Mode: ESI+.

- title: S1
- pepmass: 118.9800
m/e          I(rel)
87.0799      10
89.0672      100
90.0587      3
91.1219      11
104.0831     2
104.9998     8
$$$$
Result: Reads as inorganic or metal-containing ion. A better scan would help confirm this. Confidence 0.78. It comes off at 766 s.

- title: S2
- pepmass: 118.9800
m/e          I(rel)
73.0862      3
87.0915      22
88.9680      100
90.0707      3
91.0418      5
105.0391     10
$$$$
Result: Reads as inorganic or metal-containing ion. A better scan would help confirm this. Confidence 0.78. It comes off at 776 s.

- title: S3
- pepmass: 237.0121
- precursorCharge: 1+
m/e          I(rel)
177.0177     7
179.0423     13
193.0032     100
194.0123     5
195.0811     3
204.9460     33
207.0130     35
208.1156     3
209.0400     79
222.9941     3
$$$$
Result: Reads as inorganic or metal-containing ion. A better scan would help confirm this. Confidence 0.78. It comes off at 778 s.

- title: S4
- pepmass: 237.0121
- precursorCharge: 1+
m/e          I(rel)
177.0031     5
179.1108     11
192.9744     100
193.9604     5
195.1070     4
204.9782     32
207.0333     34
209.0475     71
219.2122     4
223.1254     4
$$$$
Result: Reads as inorganic or metal-containing ion. A better scan would help confirm this. Confidence 0.78. It comes off at 779 s.

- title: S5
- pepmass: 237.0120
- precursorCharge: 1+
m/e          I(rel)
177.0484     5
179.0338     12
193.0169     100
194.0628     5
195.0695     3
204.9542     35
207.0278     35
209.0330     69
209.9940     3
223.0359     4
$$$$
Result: Reads as inorganic or metal-containing ion. A better scan would help confirm this. Confidence 0.78. It comes off at 780 s.

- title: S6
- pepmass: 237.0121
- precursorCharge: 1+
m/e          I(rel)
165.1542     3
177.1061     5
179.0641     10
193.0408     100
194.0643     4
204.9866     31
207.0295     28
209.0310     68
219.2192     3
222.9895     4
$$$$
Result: Reads as inorganic or metal-containing ion. A better scan would help confirm this. Confidence 0.77. It comes off at 782 s.

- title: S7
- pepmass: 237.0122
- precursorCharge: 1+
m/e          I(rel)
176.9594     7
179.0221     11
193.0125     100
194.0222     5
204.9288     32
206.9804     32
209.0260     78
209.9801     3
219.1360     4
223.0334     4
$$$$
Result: Reads as inorganic or metal-containing ion. A better scan would help confirm this. Confidence 0.78. It comes off at 783 s.

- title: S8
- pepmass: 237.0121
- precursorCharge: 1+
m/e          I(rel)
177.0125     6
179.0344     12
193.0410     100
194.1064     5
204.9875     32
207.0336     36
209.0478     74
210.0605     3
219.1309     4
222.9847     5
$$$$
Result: Reads as inorganic or metal-containing ion. A better scan would help confirm this. Confidence 0.78. It comes off at 784 s.

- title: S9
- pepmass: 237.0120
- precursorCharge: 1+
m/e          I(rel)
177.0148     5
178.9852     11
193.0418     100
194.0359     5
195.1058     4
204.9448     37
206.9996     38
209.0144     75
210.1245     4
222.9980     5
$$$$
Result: Reads as inorganic or metal-containing ion. A better scan would help confirm this. Confidence 0.78. It comes off at 785 s.

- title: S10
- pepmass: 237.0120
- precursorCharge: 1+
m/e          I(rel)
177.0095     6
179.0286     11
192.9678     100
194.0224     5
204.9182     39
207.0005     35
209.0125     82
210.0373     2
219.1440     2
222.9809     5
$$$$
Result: Reads as inorganic or metal-containing ion. A better scan would help confirm this. Confidence 0.78. It comes off at 786 s.

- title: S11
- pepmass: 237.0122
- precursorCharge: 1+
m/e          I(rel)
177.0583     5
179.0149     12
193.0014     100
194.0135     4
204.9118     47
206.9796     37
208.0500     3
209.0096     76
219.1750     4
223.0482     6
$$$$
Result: Reads as inorganic or metal-containing ion. A better scan would help confirm this. Confidence 0.78. It comes off at 787 s.

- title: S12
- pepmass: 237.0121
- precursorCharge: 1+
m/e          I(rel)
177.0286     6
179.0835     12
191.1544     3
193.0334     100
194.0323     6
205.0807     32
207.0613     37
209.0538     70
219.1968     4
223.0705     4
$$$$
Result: Reads as inorganic or metal-containing ion. A better scan would help confirm this. Confidence 0.77. It comes off at 788 s.

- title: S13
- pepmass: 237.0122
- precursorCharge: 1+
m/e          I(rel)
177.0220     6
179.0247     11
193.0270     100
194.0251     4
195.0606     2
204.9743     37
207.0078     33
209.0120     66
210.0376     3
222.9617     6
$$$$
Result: Reads as inorganic or metal-containing ion. A better scan would help confirm this. Confidence 0.77. It comes off at 789 s.

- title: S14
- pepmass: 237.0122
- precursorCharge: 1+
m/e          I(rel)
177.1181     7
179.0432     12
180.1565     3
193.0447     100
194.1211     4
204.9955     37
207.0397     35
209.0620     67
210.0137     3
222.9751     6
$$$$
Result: Reads as inorganic or metal-containing ion. A better scan would help confirm this. Confidence 0.77. It comes off at 789 s.

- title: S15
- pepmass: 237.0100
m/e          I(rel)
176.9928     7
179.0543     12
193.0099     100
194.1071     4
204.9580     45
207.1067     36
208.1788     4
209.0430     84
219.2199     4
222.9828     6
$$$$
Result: Reads as inorganic or metal-containing ion. A better scan would help confirm this. Confidence 0.72. It comes off at 790 s.

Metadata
Source: Homo sapiens
MS platform: LTQ Orbitrap Velos (Thermo Scientific)
Sample metadata: material: maternal plasma
Project: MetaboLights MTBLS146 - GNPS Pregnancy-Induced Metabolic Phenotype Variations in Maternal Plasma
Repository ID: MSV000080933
